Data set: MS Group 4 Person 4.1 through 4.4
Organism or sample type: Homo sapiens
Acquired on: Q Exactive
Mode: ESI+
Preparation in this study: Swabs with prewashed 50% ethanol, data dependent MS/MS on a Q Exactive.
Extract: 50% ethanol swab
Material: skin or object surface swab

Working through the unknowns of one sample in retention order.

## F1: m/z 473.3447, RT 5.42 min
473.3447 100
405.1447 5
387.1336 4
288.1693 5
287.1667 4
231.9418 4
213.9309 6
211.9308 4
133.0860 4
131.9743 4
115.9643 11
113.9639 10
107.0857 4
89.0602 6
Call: Ion formula C24H50NaO7+; adduct and structure open. Another ion of the same compound would help confirm this.

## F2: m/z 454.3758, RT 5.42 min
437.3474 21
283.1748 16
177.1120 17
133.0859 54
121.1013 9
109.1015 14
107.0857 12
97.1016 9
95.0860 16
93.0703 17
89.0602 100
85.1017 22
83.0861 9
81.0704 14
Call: [M+NH4]+ of C23H48O7; a weak lead is CCCCCCCCCCCOCCOCCOCCOCCOCCOCCO or something close to it. Likely class: Organooxygen compounds.
Possible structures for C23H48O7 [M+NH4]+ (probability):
- CCCCCCCCCCCOCCOCCOCCOCCOCCOCCO 58%
- other 42%
Peak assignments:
- 437.3474: C23H49O7+ (NH3 lost)
- 283.1748: C12H27O7+
- 177.1120: C8H17O4+
- 133.0859: C6H13O3+
- 121.1013: C9H13+
- 109.1015: C8H13+
- 107.0857: C8H11+
- 97.1016: C7H13+
- 95.0860: C7H11+
- 93.0703: C7H9+
- 89.0602: C4H9O2+
- 85.1017: C6H13+
- 83.0861: C6H11+
- 81.0704: C6H9+

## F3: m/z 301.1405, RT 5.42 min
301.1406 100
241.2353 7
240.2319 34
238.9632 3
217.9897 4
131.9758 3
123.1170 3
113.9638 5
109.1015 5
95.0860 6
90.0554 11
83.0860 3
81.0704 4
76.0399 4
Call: Best ion formula, uncertain: C16H22NaO4+. This scan alone may not settle the call.

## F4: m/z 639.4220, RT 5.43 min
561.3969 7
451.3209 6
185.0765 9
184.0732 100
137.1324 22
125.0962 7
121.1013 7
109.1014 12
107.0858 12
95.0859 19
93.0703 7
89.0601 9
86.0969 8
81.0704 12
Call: Fragments with one fitting formula: 137.1324 C10H17+, 125.0962 C8H13O+, 121.1013 C9H13+, 109.1014 C8H13+, 107.0858 C8H11+, 95.0859 C7H11+, 93.0703 C7H9+, 89.0601 C4H9O2+, 86.0969 C5H12N+, 81.0704 C6H9+.

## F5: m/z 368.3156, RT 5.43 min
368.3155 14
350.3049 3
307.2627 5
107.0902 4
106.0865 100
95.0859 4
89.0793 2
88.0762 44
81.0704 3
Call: Probably FA 18:2 amide of diethanolamine, C22H41NO3, as [M+H]+.
Peak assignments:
- 368.3155: C22H42NO3+ precursor
- 307.2627: C20H35O2+ (C2H7NO lost)
- 106.0865: C4H12NO2+
- 88.0762: C4H10NO+

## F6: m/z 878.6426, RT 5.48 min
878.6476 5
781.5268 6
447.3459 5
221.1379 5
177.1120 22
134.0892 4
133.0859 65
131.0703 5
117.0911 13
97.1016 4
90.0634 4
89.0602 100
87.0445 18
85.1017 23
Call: Likely formula C43H88O16 ([M+NH4]+, ion C43H92NO16+).
Possible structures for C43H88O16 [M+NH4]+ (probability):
- CCCCCCCCCCCCCOCCOCCOCCOCCOCCOCCOCCOCCOCCOCCOCCOCCOCCOCCOCCO 36%
- CC(C)CCCCCCCCCCOCCOCCOCCOCCOCCOCCOCCOCCOCCOCCOCCOCCOCCOCCOCCO 7%
- other 57%
Peak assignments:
- 878.6476: C43H92NO16+ precursor
- 447.3459: C28H47O4+
- 221.1379: C10H21O5+
- 177.1120: C8H17O4+
- 133.0859: C6H13O3+
- 131.0703: C6H11O3+
- 117.0911: C6H13O2+
- 97.1016: C7H13+
- 89.0602: C4H9O2+
- 87.0445: C4H7O2+
- 85.1017: C6H13+

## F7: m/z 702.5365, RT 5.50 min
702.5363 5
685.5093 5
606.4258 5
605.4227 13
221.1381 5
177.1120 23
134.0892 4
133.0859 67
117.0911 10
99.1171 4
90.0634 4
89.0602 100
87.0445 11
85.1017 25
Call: Likely formula C35H72O12 ([M+NH4]+, ion C35H76NO12+).
Possible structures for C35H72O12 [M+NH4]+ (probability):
- CCCCCCCCCCCCCOCCOCCOCCOCCOCCOCCOCCOCCOCCOCCOCCO 47%
- CC(C)CCCCCCCCCCOCCOCCOCCOCCOCCOCCOCCOCCOCCOCCOCCO 4%
- other 49%
Peak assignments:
- 702.5363: C35H76NO12+ precursor
- 685.5093: C35H73O12+ (NH3 lost)
- 221.1381: C10H21O5+
- 177.1120: C8H17O4+
- 133.0859: C6H13O3+
- 117.0911: C6H13O2+
- 89.0602: C4H9O2+
- 87.0445: C4H7O2+
- 85.1017: C6H13+

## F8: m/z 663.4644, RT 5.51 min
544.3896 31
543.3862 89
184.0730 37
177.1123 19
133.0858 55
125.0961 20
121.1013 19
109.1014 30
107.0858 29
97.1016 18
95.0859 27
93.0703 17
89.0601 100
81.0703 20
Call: Fragments with one fitting formula: 133.0858 C6H13O3+, 125.0961 C8H13O+, 121.1013 C9H13+, 109.1014 C8H13+, 107.0858 C8H11+, 97.1016 C7H13+, 95.0859 C7H11+, 93.0703 C7H9+, 89.0601 C4H9O2+, 81.0703 C6H9+. Commonly read as 133.0858 (polyethylene glycol unit), 89.0601 (polyethylene glycol unit), though other structures fit.
